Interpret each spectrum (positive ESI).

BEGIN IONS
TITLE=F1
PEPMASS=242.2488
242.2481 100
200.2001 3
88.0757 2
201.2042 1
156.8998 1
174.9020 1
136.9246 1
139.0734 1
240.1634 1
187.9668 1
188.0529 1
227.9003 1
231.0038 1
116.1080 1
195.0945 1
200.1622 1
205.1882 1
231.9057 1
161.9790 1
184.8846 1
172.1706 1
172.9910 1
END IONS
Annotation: Tentative composition C15H32NO+. RT = 5.3 min

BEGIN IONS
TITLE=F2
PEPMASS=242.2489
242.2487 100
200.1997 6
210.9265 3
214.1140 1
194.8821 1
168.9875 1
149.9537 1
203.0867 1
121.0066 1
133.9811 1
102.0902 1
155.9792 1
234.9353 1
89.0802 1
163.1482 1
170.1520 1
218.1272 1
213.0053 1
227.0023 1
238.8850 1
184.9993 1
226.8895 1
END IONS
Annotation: Tentative composition C15H32NO+. This scan alone may not settle the call. RT = 5.3 min

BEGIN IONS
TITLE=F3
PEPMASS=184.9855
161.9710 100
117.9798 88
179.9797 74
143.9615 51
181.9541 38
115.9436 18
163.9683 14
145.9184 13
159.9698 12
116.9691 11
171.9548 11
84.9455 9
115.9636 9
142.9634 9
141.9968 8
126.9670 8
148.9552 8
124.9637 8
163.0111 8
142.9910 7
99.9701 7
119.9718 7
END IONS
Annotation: Likely inorganic or metal-containing ion. RT = 5.5 min

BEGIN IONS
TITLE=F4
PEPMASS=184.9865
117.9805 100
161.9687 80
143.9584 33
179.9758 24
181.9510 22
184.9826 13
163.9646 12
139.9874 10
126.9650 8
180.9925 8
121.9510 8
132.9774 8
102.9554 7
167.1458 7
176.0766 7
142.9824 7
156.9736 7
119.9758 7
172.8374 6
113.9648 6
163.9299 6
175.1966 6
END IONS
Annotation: Likely inorganic or metal-containing ion. RT = 5.5 min

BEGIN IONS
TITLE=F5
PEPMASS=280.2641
280.2643 100 C18H34NO+ (precursor)
263.2397 43
245.2284 25 C18H29+ loss of H2O + NH3
264.2401 17
95.0865 14 C7H11+
109.1014 11 C8H13+
83.0861 9 C6H11+
81.0694 9 C6H9+
165.1643 8 C12H21+
179.1782 8
184.1714 8
246.2307 7
128.1077 7 C7H14NO+
123.1168 6 C9H15+
135.1189 5
221.2280 5 C16H29+ loss of C2H5NO
175.1503 4
147.1177 4 C11H15+
137.1312 4
170.1554 4 C10H20NO+
151.1503 4
161.1338 4
END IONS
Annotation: Tentative composition C18H34NO+. RT = 5.6 min

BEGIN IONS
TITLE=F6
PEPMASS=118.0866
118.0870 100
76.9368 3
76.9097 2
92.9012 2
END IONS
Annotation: Composition C5H12NO2+; not identified further. RT = 5.4 min

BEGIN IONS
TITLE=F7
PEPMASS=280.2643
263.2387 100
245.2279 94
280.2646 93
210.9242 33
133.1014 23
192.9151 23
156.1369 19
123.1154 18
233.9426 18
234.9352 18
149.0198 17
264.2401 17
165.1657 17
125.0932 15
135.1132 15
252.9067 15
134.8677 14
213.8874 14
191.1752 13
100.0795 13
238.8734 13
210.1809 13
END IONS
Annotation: Tentatively the lipid FA 18:2 amide (C18H33NO, [M+H]+). Some main peaks are unassigned, so the spectrum may be mixed. RT = 5.6 min

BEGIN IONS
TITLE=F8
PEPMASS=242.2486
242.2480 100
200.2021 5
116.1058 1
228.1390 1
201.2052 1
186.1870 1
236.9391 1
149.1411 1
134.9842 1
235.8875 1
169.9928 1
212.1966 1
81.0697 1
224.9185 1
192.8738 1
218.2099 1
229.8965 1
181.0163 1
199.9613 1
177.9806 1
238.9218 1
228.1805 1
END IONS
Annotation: Composition C15H32NO+; not identified further. RT = 5.3 min

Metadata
Instrument: maXis
Sample metadata: run type: pooled QC
Study: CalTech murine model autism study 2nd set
